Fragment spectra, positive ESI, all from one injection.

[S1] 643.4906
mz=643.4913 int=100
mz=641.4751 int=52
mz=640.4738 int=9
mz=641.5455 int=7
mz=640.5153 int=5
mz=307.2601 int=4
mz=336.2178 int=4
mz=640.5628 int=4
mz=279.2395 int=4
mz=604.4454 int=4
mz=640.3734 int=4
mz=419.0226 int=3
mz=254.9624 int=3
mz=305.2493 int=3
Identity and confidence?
Best ion formula, uncertain: C38H68NaO6+. A better scan would help confirm this. Eluted at 12.5 min.

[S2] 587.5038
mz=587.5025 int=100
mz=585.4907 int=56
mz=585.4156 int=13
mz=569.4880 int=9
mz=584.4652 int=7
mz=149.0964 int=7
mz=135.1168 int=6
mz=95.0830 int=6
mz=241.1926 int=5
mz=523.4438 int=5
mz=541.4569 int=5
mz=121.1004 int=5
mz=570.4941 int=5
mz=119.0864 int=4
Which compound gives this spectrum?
Best ion formula, uncertain: C38H67O4+. Eluted at 12.5 min.

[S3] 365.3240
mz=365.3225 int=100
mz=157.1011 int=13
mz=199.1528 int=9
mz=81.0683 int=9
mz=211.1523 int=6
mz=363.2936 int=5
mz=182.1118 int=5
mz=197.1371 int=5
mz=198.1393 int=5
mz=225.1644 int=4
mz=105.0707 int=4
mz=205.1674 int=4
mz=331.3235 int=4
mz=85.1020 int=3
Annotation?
Low-mass fragments fit 157.1011 C12H13+, 105.0707 C8H9+, 85.1020 C6H13+. No formula scored well. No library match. Eluted at 12.4 min.

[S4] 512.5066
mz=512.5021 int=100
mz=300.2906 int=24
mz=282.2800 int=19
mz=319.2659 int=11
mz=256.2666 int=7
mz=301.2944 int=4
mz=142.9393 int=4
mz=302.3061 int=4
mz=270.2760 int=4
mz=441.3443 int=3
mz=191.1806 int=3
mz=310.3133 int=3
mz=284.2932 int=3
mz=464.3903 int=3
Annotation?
Best ion formula, uncertain: C32H66NO3+. Eluted at 12.4 min.

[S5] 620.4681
mz=257.2116 int=100 [C15H29O3+]
mz=617.4790 int=36
mz=264.2687 int=35 [C18H34N+]
mz=620.4647 int=32 [C33H67NO7P+ precursor]
mz=618.5091 int=25
mz=601.4763 int=19
mz=271.2223 int=18
mz=383.3302 int=18
mz=583.4736 int=16
mz=479.4460 int=16 [C31H59O3+]
mz=81.0657 int=15
mz=364.2549 int=15
mz=365.3229 int=14
mz=280.2387 int=14
What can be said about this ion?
Best ion formula, uncertain: C33H67NO7P+. Likely class: Glycerophospholipids. Eluted at 12.4 min.

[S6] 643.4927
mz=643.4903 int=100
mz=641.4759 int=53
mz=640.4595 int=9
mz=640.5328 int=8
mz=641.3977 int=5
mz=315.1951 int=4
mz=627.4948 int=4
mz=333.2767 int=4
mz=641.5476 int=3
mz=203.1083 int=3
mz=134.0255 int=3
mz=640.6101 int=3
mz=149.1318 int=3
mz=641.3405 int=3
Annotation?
Best ion formula, uncertain: C38H68NaO6+. Eluted at 12.4 min.

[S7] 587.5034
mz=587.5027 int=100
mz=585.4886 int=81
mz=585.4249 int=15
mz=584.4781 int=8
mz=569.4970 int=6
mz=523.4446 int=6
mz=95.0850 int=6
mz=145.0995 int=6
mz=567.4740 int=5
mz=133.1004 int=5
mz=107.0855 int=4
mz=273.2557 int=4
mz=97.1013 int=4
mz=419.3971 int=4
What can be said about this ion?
Best ion formula, uncertain: C38H67O4+. Eluted at 12.5 min.

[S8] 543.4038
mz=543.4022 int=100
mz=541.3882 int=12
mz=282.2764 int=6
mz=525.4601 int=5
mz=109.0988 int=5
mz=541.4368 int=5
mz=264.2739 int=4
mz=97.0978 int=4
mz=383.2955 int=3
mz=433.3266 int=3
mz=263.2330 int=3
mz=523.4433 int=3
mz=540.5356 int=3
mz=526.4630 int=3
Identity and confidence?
No formula scored well. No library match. Eluted at 12.4 min.

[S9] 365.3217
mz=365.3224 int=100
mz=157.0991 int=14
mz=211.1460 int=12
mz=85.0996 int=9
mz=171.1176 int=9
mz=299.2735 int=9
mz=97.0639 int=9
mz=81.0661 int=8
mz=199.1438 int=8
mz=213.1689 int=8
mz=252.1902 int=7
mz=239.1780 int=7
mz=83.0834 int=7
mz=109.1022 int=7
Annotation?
Best ion formula, uncertain: C27H41+. A better scan would help confirm this. Eluted at 12.4 min.

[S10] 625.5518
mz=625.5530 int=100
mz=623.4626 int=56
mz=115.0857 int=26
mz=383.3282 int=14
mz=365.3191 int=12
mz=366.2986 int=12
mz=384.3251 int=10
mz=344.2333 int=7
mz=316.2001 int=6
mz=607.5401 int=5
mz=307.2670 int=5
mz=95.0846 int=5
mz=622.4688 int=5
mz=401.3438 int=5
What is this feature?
Composition C37H73N2O5+; not identified further. A better scan would help confirm this. Eluted at 12.3 min.

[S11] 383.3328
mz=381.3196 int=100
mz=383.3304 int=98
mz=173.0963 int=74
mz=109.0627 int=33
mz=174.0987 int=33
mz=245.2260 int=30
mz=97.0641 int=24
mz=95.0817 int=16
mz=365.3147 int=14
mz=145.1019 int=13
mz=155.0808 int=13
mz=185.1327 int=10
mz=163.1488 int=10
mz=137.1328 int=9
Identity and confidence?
Best ion formula, uncertain: C27H43O+. The call may need more than this one scan. Eluted at 12.4 min.

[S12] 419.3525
mz=153.0541 int=100 [C8H9O3+]
mz=419.3540 int=70 [C27H47O3+ precursor]
mz=154.0566 int=11
mz=141.0502 int=5
mz=125.0606 int=4 [C7H9O2+]
Annotation?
Best ion formula, uncertain: C27H47O3+. A better scan would help confirm this. Eluted at 12.5 min.

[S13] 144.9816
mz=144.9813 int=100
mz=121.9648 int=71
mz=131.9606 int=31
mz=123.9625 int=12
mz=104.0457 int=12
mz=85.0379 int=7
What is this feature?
Likely inorganic or metal-containing ion. A better scan would help confirm this. Eluted at 12.5 min.

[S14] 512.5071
mz=512.5056 int=100 [C32H66NO3+ precursor]
mz=300.2906 int=40 [C18H38NO2+]
mz=282.2832 int=13
mz=301.2911 int=13
mz=256.2636 int=7 [C16H34NO+]
mz=319.2647 int=6
mz=252.2690 int=6 [C17H34N+]
mz=142.9400 int=5
mz=283.2846 int=5
mz=93.0702 int=4 [C7H9+]
mz=77.0448 int=4
mz=509.4438 int=4
mz=95.0854 int=3 [C7H11+]
mz=495.4934 int=3
Which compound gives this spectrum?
Best ion formula, uncertain: C32H66NO3+. A better scan would help confirm this. Eluted at 12.4 min.

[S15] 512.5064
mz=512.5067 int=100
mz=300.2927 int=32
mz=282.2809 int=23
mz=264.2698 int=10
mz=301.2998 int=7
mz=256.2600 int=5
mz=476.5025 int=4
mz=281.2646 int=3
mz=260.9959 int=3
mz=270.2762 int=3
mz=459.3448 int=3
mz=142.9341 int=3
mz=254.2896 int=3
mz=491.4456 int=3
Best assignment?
Best ion formula, uncertain: C32H66NO3+. A better scan would help confirm this. Eluted at 12.4 min.

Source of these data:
Sample origin: Mus musculus
Instrument: maXis
Preparation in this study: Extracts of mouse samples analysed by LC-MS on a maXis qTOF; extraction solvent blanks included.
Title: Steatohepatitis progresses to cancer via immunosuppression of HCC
Keywords: HCC, NAFLD, NASH
Accession: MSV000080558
